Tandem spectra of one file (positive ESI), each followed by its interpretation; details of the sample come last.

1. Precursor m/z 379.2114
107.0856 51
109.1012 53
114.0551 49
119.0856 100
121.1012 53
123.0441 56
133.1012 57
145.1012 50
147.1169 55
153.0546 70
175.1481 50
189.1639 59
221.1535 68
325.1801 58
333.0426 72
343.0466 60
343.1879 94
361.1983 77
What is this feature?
Ion formula probably C21H31O6+. RT 4.7 min.
Annotated peaks: m/z 107.0856 C8H11+; m/z 109.1012 C8H13+; m/z 119.0856 C9H11+; m/z 121.1012 C9H13+; m/z 123.0441 C7H7O2+; m/z 133.1012 C10H13+; m/z 145.1012 C11H13+; m/z 147.1169 C11H15+; m/z 153.0546 C8H9O3+; m/z 175.1481 C13H19+; m/z 189.1639 C14H21+ (loss of C7H10O6); m/z 221.1535 C14H21O2+ (loss of C7H10O4); m/z 325.1801 C21H25O3+ (loss of 3 H2O)

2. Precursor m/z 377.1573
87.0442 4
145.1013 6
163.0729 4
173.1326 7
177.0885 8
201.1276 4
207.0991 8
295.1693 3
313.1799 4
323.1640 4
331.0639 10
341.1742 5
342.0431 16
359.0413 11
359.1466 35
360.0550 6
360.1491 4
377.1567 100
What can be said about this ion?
Ion formula probably C18H26NaO7+. RT 4.3 min.
Annotated peaks: m/z 87.0442 C4H7O2+; m/z 145.1013 C11H13+; m/z 163.0729 C8H12NaO2+; m/z 173.1326 C13H17+; m/z 177.0885 C9H14NaO2+; m/z 201.1276 C14H17O+ (loss of C4H9NaO6); m/z 207.0991 C10H16NaO3+ (loss of C8H10O4); m/z 359.1466 C18H24NaO6+ (loss of H2O); m/z 377.1567 precursor

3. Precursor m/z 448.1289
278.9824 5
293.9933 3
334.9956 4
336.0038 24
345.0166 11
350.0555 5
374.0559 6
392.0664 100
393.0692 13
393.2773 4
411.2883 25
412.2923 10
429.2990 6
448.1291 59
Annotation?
Reads as metal adduct ion. RT 4.7 min.

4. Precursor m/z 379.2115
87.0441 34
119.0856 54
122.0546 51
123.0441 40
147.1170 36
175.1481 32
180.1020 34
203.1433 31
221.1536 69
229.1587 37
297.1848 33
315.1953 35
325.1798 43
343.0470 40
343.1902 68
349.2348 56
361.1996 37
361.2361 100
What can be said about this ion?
Composition C21H31O6+; not identified further. RT 4.4 min.
Annotated peaks: m/z 87.0441 C4H7O2+; m/z 119.0856 C9H11+; m/z 123.0441 C7H7O2+; m/z 147.1170 C11H15+; m/z 175.1481 C13H19+; m/z 203.1433 C14H19O+ (loss of C7H12O5); m/z 221.1536 C14H21O2+ (loss of C7H10O4); m/z 229.1587 C16H21O+ (loss of C5H10O5); m/z 297.1848 C20H25O2+ (loss of CH6O4); m/z 315.1953 C20H27O3+ (loss of CH2O2 + H2O); m/z 325.1798 C21H25O3+ (loss of 3 H2O); m/z 343.1902 C21H27O4+ (loss of 2 H2O)

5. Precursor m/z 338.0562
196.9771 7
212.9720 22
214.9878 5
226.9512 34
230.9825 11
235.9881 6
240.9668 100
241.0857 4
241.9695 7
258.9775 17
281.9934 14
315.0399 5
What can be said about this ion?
Reads as inorganic or metal-containing ion. RT 4.6 min.

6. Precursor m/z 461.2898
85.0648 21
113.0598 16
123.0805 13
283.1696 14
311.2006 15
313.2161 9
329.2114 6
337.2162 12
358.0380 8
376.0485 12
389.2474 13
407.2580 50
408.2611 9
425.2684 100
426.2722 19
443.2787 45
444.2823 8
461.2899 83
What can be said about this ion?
Ion C27H41O6+, likely [M+H]+ of C27H40O6; structure open. RT 4.7 min.
Annotated peaks: m/z 85.0648 C5H9O+; m/z 113.0598 C6H9O2+; m/z 123.0805 C8H11O+; m/z 283.1696 C19H23O2+ (loss of C8H18O4); m/z 311.2006 C21H27O2+ (loss of C6H14O4); m/z 313.2161 C21H29O2+ (loss of C6H12O4); m/z 329.2114 C21H29O3+ (loss of C6H12O3); m/z 389.2474 C27H33O2+ (loss of H8O4); m/z 407.2580 C27H35O3+ (loss of 3 H2O); m/z 425.2684 C27H37O4+ (loss of 2 H2O); m/z 443.2787 C27H39O5+ (loss of H2O); m/z 461.2899 precursor

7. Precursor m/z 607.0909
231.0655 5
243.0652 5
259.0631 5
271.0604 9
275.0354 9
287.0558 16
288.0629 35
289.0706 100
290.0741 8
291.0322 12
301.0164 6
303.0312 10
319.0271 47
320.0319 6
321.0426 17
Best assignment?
Ion formula probably C30H23O12S+. RT 4.2 min.
Annotated peaks: m/z 231.0655 C13H11O4+; m/z 243.0652 C14H11O4+; m/z 271.0604 C15H11O5+; m/z 287.0558 C15H11O6+; m/z 288.0629 C15H12O6+•; m/z 289.0706 C15H13O6+; m/z 291.0322 C14H11O5S+; m/z 301.0164 C15H9O5S+; m/z 303.0312 C15H11O5S+; m/z 319.0271 C15H11O6S+; m/z 321.0426 C15H13O6S+

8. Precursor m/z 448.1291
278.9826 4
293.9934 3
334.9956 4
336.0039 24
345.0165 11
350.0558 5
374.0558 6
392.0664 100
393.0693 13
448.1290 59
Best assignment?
Reads as metal adduct ion. RT 4.4 min.

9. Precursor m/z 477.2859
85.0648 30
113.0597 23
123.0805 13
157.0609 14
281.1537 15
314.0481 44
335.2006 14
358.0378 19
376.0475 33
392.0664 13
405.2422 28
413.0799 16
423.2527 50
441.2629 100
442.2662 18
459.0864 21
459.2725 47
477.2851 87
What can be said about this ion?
Ion C27H41O7+, likely [M+H]+ of C27H40O7; structure open. RT 4.4 min.

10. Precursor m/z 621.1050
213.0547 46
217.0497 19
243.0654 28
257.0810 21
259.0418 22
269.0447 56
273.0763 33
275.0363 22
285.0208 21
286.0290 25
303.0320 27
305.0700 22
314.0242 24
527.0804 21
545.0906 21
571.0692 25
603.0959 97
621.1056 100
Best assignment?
Precursor loses H2O to 603.0959. Tentative formulas, best first: C23H29N2O14S2+, score 0.70. If right, neutral C23H28N2O14S2, [M+H]+. If C23H29N2O14S2+: fragments: 603.0959 C23H27N2O13S2+, 571.0692 C22H23N2O12S2+, 545.0906 C21H25N2O11S2+, 527.0804 C21H23N2O10S2+. RT 4.8 min.

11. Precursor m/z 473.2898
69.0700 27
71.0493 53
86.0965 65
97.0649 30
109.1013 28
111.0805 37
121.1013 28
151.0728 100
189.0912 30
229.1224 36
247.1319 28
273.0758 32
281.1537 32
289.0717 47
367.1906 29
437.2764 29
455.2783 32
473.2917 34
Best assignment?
Precursor loses H2O to 455.2783. Fragments with one fitting formula: 121.1013 C9H13+, 111.0805 C7H11O+, 109.1013 C8H13+, 97.0649 C6H9O+, 86.0965 C5H12N+, 71.0493 C4H7O+, 69.0700 C5H9+. Often a marker: 86.0965 (leucine or isoleucine immonium); isomers are possible. RT 4.3 min.

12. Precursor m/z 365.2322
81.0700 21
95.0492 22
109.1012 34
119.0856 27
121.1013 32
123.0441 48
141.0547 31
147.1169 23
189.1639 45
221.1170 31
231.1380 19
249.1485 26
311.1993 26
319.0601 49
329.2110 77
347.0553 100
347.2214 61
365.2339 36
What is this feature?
Ion C21H33O5+, likely [M+H]+ of C21H32O5; structure open. RT 4.4 min.
Annotated peaks: m/z 81.0700 C6H9+; m/z 95.0492 C6H7O+; m/z 109.1012 C8H13+; m/z 119.0856 C9H11+; m/z 121.1013 C9H13+; m/z 123.0441 C7H7O2+; m/z 141.0547 C7H9O3+; m/z 147.1169 C11H15+; m/z 189.1639 C14H21+ (loss of C7H12O5); m/z 221.1170 C13H17O3+ (loss of C8H16O2); m/z 231.1380 C15H19O2+ (loss of C6H14O3); m/z 249.1485 C15H21O3+ (loss of C6H12O2); m/z 329.2110 C21H29O3+ (loss of 2 H2O); m/z 347.2214 C21H31O4+ (loss of H2O); m/z 365.2339 precursor

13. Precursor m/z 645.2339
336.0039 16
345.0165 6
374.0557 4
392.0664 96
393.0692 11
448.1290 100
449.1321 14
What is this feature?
Ion formula probably C33H39O13+. What was isolated is the M+2 isotope of that ion. RT 4.7 min.

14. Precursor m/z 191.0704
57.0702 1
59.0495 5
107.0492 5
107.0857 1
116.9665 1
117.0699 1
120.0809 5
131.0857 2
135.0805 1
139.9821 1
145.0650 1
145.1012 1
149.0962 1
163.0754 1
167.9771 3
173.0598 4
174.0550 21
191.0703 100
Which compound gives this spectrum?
Precursor loses H2O to 173.0598. Fragments with one fitting formula: 131.0857 C10H11+, 107.0492 C7H7O+, 59.0495 C3H7O+. RT 4.3 min.

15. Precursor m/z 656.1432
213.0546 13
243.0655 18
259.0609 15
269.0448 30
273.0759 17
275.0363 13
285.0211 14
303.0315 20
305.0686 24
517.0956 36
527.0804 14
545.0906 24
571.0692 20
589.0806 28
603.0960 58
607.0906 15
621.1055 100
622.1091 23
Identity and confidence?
Ion formula probably C31H30NO13S+. RT 4.8 min.
Annotated peaks: m/z 213.0546 C13H9O3+; m/z 243.0655 C14H11O4+; m/z 259.0609 C14H11O5+; m/z 269.0448 C15H9O5+; m/z 273.0759 C15H13O5+; m/z 285.0211 C15H9O4S+; m/z 305.0686 C12H17O7S+; m/z 517.0956 C28H21O8S+ (loss of C3H9NO5); m/z 545.0906 C29H21O9S+ (loss of C2H9NO4); m/z 571.0692 C30H19O10S+ (loss of CH11NO3); m/z 589.0806 C30H21O11S+ (loss of CH9NO2); m/z 603.0960 C31H23O11S+ (loss of 2 H2O + NH3); m/z 607.0906 C30H23O12S+ (loss of CH7NO); m/z 621.1055 C31H25O12S+ (loss of H2O + NH3)

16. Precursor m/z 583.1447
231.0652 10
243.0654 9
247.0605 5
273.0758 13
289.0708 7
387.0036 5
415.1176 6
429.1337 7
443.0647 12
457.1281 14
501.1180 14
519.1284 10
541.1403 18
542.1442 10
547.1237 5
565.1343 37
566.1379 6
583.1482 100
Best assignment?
Ion C29H27O13+, likely [M+H]+ of C29H26O13; structure open. RT 4.4 min.
Annotated peaks: m/z 231.0652 C13H11O4+; m/z 243.0654 C14H11O4+; m/z 247.0605 C13H11O5+; m/z 273.0758 C15H13O5+; m/z 289.0708 C15H13O6+; m/z 415.1176 C25H19O6+ (loss of C4H8O7); m/z 429.1337 C26H21O6+ (loss of C3H6O7); m/z 457.1281 C27H21O7+ (loss of C2H6O6); m/z 501.1180 C28H21O9+ (loss of CH6O4); m/z 519.1284 C28H23O10+ (loss of CH2O2 + H2O); m/z 547.1237 C29H23O11+ (loss of 2 H2O); m/z 565.1343 C29H25O12+ (loss of H2O); m/z 583.1482 precursor

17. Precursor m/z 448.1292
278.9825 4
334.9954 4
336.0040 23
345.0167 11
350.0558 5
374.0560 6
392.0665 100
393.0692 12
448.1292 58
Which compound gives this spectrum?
Reads as metal adduct ion. RT 4.2 min.

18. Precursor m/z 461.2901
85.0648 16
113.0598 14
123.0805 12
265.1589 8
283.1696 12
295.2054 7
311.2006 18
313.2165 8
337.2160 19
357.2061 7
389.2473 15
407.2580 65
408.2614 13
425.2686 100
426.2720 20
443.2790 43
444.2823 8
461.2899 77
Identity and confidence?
Ion C27H41O6+, likely [M+H]+ of C27H40O6; structure open. RT 4.3 min.
Annotated peaks: m/z 85.0648 C5H9O+; m/z 113.0598 C6H9O2+; m/z 123.0805 C8H11O+; m/z 283.1696 C19H23O2+ (loss of C8H18O4); m/z 295.2054 C21H27O+ (loss of C6H14O5); m/z 311.2006 C21H27O2+ (loss of C6H14O4); m/z 313.2165 C21H29O2+ (loss of C6H12O4); m/z 357.2061 C22H29O4+ (loss of C5H12O2); m/z 389.2473 C27H33O2+ (loss of H8O4); m/z 407.2580 C27H35O3+ (loss of 3 H2O); m/z 425.2686 C27H37O4+ (loss of 2 H2O); m/z 443.2790 C27H39O5+ (loss of H2O); m/z 461.2899 precursor

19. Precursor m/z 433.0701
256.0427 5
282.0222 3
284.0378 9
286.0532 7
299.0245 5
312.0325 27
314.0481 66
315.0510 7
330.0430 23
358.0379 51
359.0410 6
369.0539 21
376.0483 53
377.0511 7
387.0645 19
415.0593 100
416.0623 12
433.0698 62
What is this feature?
Likely iron adduct ion: FeC18H21N2O7+. RT 4.5 min.

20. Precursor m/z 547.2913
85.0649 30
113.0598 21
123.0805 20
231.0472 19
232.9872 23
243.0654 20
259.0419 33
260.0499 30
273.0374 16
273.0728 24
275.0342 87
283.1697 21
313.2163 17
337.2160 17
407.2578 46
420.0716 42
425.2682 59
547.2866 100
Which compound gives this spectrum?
Fragments with one fitting formula: 123.0805 C8H11O+, 113.0598 C6H9O2+, 85.0649 C5H9O+. RT 4.6 min.

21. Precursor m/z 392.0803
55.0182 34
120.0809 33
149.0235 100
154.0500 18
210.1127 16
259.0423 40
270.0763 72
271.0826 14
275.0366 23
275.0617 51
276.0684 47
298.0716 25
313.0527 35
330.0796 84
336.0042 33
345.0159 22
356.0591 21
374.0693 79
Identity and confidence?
Likely calcium adduct ion: CaC12H22N3O7S+. RT 4.2 min.

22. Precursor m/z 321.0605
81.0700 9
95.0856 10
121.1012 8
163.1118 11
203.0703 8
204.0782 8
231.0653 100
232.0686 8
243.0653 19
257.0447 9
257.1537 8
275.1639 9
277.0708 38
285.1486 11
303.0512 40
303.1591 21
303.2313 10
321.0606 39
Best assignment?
Tentatively alternarian acid, COc1cc(O)c(C(=O)O)c(-c2c(C)cc(C(=O)O)oc2=O)c1 or a related isomer (C15H12O8, [M+H]+). RT 4.4 min.
Annotated peaks: m/z 203.0703 C12H11O3+ (loss of C3H2O5); m/z 231.0653 C13H11O4+ (loss of C2H2O4); m/z 243.0653 C14H11O4+ (loss of CH2O4); m/z 257.0447 C14H9O5+ (loss of CH2O2 + H2O); m/z 277.0708 C14H13O6+ (loss of CO2); m/z 321.0606 precursor
Possible structures for C15H12O8 [M+H]+ (probability): alternarian acid, COc1cc(O)c(C(=O)O)c(-c2c(C)cc(C(=O)O)oc2=O)c1 (9%); Alternatain B, COc1cc(O)c(C(=O)O)c(-c2cc(=O)oc(C(=O)O)c2C)c1 (5%); other (86%)

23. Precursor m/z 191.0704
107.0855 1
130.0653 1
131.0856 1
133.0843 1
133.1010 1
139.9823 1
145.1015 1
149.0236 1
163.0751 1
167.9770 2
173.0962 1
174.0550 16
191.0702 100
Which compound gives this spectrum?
Ion formula probably C11H11O3+. A better scan would help confirm this. RT 4.6 min.

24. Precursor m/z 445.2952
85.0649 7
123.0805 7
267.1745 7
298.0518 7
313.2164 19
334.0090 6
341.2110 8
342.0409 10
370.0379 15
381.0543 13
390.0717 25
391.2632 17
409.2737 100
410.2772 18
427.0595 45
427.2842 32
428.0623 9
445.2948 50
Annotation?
Ion C27H41O5+, likely [M+H]+ of C27H40O5; structure open. RT 4.8 min.
Annotated peaks: m/z 85.0649 C5H9O+; m/z 123.0805 C8H11O+; m/z 267.1745 C19H23O+ (loss of C8H18O4); m/z 313.2164 C21H29O2+ (loss of C6H12O3); m/z 341.2110 C22H29O3+ (loss of C5H12O2); m/z 391.2632 C27H35O2+ (loss of 3 H2O); m/z 409.2737 C27H37O3+ (loss of 2 H2O); m/z 427.2842 C27H39O4+ (loss of H2O); m/z 445.2948 precursor

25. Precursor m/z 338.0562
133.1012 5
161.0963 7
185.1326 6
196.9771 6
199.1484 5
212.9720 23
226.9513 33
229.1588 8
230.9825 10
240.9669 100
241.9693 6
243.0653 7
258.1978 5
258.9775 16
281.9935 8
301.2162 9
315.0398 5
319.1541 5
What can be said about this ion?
Reads as inorganic or metal-containing ion. RT 4.3 min.

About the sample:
Species: Alternaria
Acquired on: Q Exactive
Sample: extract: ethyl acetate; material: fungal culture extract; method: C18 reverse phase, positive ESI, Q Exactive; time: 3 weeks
Data set: Chemical and Genetic Fungal Diversity
